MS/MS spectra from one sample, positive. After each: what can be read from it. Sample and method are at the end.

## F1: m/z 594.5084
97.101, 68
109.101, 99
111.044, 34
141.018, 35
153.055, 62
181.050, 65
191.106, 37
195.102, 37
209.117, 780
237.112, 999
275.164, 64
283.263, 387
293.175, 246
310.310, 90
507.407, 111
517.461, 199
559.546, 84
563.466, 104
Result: Likely formula C36H64O5 ([M+NH4]+, ion C36H68NO5+). A better scan would help confirm this. Confidence 0.90. RT = 452 s.
Assigned peaks: 97.101 C7H13+ | 109.101 C8H13+ | 153.055 C8H9O3+ | 181.050 C9H9O4+ | 209.117 C12H17O3+ | 237.112 C13H17O4+ | 275.164 C17H23O3+ | 283.263 C18H35O2+ | 293.175 C17H25O4+ | 310.310 C20H40NO+ | 507.407 C31H55O5+ (C5H13N lost) | 517.461 C34H61O3+ (C2H7NO2 lost) | 563.466 C35H63O5+ (CH5N lost)

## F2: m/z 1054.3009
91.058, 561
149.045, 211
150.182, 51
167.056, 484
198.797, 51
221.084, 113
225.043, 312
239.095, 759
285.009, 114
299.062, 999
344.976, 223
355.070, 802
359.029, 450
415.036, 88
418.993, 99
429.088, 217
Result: Likely siloxane background ion. Confidence 0.95. RT = 450 s

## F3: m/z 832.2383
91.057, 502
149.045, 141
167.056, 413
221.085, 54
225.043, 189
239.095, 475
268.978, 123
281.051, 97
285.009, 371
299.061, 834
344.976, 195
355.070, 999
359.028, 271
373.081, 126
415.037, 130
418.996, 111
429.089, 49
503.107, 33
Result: Likely siloxane background ion. Confidence 0.95. RT = 446 s

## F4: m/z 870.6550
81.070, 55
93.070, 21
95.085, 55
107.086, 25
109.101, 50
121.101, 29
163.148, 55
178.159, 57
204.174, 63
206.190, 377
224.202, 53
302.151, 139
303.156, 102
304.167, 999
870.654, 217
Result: Fragments with one fitting formula: 163.148 C12H19+, 109.101 C8H13+, 95.085 C7H11+, 81.070 C6H9+. RT = 456 s

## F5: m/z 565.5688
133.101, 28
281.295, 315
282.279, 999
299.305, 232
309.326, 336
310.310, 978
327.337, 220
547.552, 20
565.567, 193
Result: [M+H]+ of C36H72N2O2; probably N-[2-(hexadecanoylamino)ethyl]octadecanamide, CCCCCCCCCCCCCCCCCC(=O)NCCNC(=O)CCCCCCCCCCCCCCC or a near isomer. Class: Fatty Acyls. Confidence 0.73. RT = 441 s.
Possible structures for C36H72N2O2 [M+H]+ (probability): N-[2-(hexadecanoylamino)ethyl]octadecanamide, CCCCCCCCCCCCCCCCCC(=O)NCCNC(=O)CCCCCCCCCCCCCCC (0.73) | none of these (0.27)
Assigned peaks: 281.295 C18H37N2+ | 282.279 C18H36NO+ | 299.305 C18H39N2O+ | 309.326 C20H41N2+ | 310.310 C20H40NO+ | 327.337 C20H43N2O+ | 565.567 C36H73N2O2+ precursor

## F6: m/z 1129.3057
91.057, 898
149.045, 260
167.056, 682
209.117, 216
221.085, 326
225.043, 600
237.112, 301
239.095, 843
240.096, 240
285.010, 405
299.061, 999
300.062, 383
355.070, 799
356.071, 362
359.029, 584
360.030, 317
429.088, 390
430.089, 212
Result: Likely siloxane background ion. Confidence 0.95. RT = 452 s

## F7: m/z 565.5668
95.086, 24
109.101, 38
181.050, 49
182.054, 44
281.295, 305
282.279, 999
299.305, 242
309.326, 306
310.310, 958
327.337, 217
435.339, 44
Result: [M+H]+ of C36H72N2O2; probably N-[2-(hexadecanoylamino)ethyl]octadecanamide, CCCCCCCCCCCCCCCCCC(=O)NCCNC(=O)CCCCCCCCCCCCCCC or a near isomer. Confidence 0.73. RT = 444 s.
Possible structures for C36H72N2O2 [M+H]+ (probability): N-[2-(hexadecanoylamino)ethyl]octadecanamide, CCCCCCCCCCCCCCCCCC(=O)NCCNC(=O)CCCCCCCCCCCCCCC (0.73) | none of these (0.27)
Assigned peaks: 281.295 C18H37N2+ | 282.279 C18H36NO+ | 299.305 C18H39N2O+ | 309.326 C20H41N2+ | 310.310 C20H40NO+ | 327.337 C20H43N2O+

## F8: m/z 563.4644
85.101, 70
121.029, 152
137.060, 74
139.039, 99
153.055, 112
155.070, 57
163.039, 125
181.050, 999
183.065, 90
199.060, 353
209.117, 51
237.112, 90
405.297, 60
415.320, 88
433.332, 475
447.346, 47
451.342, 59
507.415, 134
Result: Likely formula C35H62O5 ([M+H]+, ion C35H63O5+). A better scan would help confirm this. Confidence 0.76. RT = 443 s.
Assigned peaks: 85.101 C6H13+ | 121.029 C7H5O2+ | 137.060 C8H9O2+ | 139.039 C7H7O3+ | 153.055 C8H9O3+ | 155.070 C8H11O3+ | 163.039 C9H7O3+ | 181.050 C9H9O4+ | 183.065 C9H11O4+ | 199.060 C9H11O5+ | 209.117 C12H17O3+ | 237.112 C13H17O4+ | 433.332 C27H45O4+ | 447.346 C28H47O4+ | 451.342 C27H47O5+

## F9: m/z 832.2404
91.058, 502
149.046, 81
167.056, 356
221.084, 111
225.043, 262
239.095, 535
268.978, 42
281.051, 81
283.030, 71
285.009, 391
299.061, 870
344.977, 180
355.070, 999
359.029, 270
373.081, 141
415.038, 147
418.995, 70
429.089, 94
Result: Likely siloxane background ion. Confidence 0.95. RT = 449 s

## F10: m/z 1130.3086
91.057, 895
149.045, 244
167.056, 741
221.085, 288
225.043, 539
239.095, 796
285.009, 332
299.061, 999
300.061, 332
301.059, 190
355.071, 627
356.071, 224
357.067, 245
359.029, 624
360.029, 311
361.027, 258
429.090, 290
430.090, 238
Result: Likely siloxane background ion. Confidence 0.95. RT = 453 s

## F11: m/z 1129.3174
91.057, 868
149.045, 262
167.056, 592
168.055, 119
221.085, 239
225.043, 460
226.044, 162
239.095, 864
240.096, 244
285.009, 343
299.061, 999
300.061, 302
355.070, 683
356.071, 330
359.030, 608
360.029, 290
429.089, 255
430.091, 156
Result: Likely siloxane background ion. Confidence 0.95. RT = 449 s

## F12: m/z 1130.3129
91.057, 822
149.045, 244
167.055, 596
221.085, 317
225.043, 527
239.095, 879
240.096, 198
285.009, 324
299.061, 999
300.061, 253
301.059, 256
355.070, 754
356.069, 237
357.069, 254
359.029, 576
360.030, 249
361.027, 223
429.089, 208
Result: Likely siloxane background ion. Confidence 0.95. RT = 450 s

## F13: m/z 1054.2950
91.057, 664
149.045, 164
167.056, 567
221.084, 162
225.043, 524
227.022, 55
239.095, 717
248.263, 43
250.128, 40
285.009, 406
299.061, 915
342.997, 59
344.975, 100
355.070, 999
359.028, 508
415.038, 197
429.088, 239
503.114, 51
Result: Likely siloxane background ion. Confidence 0.95. RT = 445 s

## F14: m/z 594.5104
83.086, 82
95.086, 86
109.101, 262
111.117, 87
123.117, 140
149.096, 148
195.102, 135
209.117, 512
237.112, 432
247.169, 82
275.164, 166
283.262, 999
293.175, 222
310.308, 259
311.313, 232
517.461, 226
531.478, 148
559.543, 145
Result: Likely formula C36H64O5 ([M+NH4]+, ion C36H68NO5+). Confidence 0.71. RT = 454 s.
Assigned peaks: 83.086 C6H11+ | 95.086 C7H11+ | 109.101 C8H13+ | 111.117 C8H15+ | 123.117 C9H15+ | 149.096 C10H13O+ | 195.102 C11H15O3+ | 209.117 C12H17O3+ | 237.112 C13H17O4+ | 247.169 C16H23O2+ | 275.164 C17H23O3+ | 283.262 C18H35O2+ | 293.175 C17H25O4+ | 517.461 C34H61O3+ (C2H7NO2 lost) | 531.478 C35H63O3+ (CH5NO2 lost)

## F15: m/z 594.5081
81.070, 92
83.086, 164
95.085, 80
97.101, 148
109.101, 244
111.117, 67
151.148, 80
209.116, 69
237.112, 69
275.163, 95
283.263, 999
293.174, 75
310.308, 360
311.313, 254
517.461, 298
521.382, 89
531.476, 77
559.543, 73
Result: Likely formula C36H64O5 ([M+NH4]+, ion C36H68NO5+). Confidence 0.73. RT = 455 s.
Assigned peaks: 81.070 C6H9+ | 83.086 C6H11+ | 95.085 C7H11+ | 97.101 C7H13+ | 109.101 C8H13+ | 111.117 C8H15+ | 151.148 C11H19+ | 237.112 C13H17O4+ | 275.163 C17H23O3+ | 283.263 C18H35O2+ | 293.174 C17H25O4+ | 517.461 C34H61O3+ (C2H7NO2 lost) | 531.476 C35H63O3+ (CH5NO2 lost)

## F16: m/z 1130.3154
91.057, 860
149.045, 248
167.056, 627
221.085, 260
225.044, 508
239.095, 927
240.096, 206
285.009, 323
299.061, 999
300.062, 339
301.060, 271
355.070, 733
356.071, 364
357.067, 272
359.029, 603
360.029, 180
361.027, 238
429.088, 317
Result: Likely siloxane background ion. Confidence 0.95. RT = 448 s

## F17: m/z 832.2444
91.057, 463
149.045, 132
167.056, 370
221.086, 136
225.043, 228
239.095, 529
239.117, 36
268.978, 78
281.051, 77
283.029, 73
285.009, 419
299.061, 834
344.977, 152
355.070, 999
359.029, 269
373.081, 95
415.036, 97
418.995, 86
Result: Likely siloxane background ion. Confidence 0.95. RT = 448 s

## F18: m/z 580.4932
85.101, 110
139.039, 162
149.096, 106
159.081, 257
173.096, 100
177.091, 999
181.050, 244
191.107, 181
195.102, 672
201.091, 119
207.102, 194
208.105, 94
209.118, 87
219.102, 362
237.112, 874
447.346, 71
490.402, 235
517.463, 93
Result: Ion formula probably C35H66NO5+. Confidence 0.65. RT = 445 s.
Assigned peaks: 85.101 C6H13+ | 139.039 C7H7O3+ | 149.096 C10H13O+ | 159.081 C11H11O+ | 173.096 C12H13O+ | 177.091 C11H13O2+ | 181.050 C9H9O4+ | 191.107 C12H15O2+ | 195.102 C11H15O3+ | 201.091 C13H13O2+ | 207.102 C12H15O3+ | 209.118 C12H17O3+ | 219.102 C13H15O3+ | 237.112 C13H17O4+ | 490.402 C31H54O4+• | 517.463 C34H61O3+ (CH5NO2 lost)

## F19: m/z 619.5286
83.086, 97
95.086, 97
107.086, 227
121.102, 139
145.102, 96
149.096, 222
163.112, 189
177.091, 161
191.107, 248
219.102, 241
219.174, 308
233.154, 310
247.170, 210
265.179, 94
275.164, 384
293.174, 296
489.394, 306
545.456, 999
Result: Ion formula probably C39H71O5+. Another ion of the same compound would help confirm this. Confidence 0.72. RT = 448 s.
Assigned peaks: 83.086 C6H11+ | 95.086 C7H11+ | 107.086 C8H11+ | 121.102 C9H13+ | 145.102 C11H13+ | 149.096 C10H13O+ | 163.112 C11H15O+ | 177.091 C11H13O2+ | 191.107 C12H15O2+ | 219.102 C13H15O3+ | 219.174 C15H23O+ | 233.154 C15H21O2+ | 247.170 C16H23O2+ | 265.179 C16H25O3+ | 275.164 C17H23O3+ | 293.174 C17H25O4+ | 489.394 C31H53O4+ | 545.456 C35H61O4+ (C4H10O lost)

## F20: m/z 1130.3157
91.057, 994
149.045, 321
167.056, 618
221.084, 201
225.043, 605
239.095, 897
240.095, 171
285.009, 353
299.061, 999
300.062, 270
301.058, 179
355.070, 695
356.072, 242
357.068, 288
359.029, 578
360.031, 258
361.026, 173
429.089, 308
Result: Likely siloxane background ion. Confidence 0.95. RT = 442 s

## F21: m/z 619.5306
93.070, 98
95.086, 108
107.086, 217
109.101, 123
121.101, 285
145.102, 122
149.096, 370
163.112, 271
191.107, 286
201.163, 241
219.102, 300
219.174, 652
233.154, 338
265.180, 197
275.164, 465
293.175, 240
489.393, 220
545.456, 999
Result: Ion formula probably C39H71O5+. Another ion of the same compound would help confirm this. Confidence 0.74. RT = 447 s.
Assigned peaks: 93.070 C7H9+ | 95.086 C7H11+ | 107.086 C8H11+ | 109.101 C8H13+ | 121.101 C9H13+ | 145.102 C11H13+ | 149.096 C10H13O+ | 163.112 C11H15O+ | 191.107 C12H15O2+ | 201.163 C15H21+ | 219.102 C13H15O3+ | 219.174 C15H23O+ | 233.154 C15H21O2+ | 265.180 C16H25O3+ | 275.164 C17H23O3+ | 293.175 C17H25O4+ | 489.393 C31H53O4+ | 545.456 C35H61O4+ (C4H10O lost)

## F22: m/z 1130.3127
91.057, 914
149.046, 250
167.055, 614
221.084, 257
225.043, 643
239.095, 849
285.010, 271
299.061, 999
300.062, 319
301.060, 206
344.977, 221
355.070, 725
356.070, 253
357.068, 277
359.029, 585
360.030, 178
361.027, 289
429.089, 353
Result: Likely siloxane background ion. Confidence 0.95. RT = 457 s

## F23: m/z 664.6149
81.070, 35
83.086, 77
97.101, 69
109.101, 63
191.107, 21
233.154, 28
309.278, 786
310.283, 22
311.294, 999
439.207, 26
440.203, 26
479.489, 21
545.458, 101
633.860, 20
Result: Fragments with one fitting formula: 109.101 C8H13+, 97.101 C7H13+, 83.086 C6H11+. Formula candidates: C42H83NO2P+ (score 0.18, explains 71%); C44H78N3O+ (score 0.12, explains 68%). RT = 449 s

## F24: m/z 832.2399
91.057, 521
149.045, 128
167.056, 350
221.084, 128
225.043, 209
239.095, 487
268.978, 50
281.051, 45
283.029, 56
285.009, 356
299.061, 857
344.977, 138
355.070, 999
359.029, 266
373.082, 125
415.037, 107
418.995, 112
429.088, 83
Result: Likely siloxane background ion. Confidence 0.95. RT = 454 s

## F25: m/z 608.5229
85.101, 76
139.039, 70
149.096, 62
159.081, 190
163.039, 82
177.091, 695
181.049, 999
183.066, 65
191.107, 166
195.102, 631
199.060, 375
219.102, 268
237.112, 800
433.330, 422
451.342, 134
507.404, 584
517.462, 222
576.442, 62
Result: Likely formula C37H66O5 ([M+NH4]+, ion C37H70NO5+). Confidence 0.89. RT = 443 s.
Assigned peaks: 85.101 C6H13+ | 139.039 C7H7O3+ | 149.096 C10H13O+ | 159.081 C11H11O+ | 163.039 C9H7O3+ | 177.091 C11H13O2+ | 181.049 C9H9O4+ | 183.066 C9H11O4+ | 191.107 C12H15O2+ | 195.102 C11H15O3+ | 199.060 C9H11O5+ | 219.102 C13H15O3+ | 237.112 C13H17O4+ | 451.342 C27H47O5+ | 507.404 C31H55O5+ | 517.462 C34H61O3+ (C3H9NO2 lost)

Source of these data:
Organism: Amycolatopsis
MS platform: Q-Exactive
Preparation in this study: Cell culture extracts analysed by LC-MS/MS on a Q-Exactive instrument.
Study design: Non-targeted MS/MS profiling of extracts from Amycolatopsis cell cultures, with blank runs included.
Material: cell culture extract
Method: Q-Exactive LC-MS/MS
Dataset: Amycolatopsis Extracts
Keywords: Amycolatopsis, LC-MS/MS, extracts
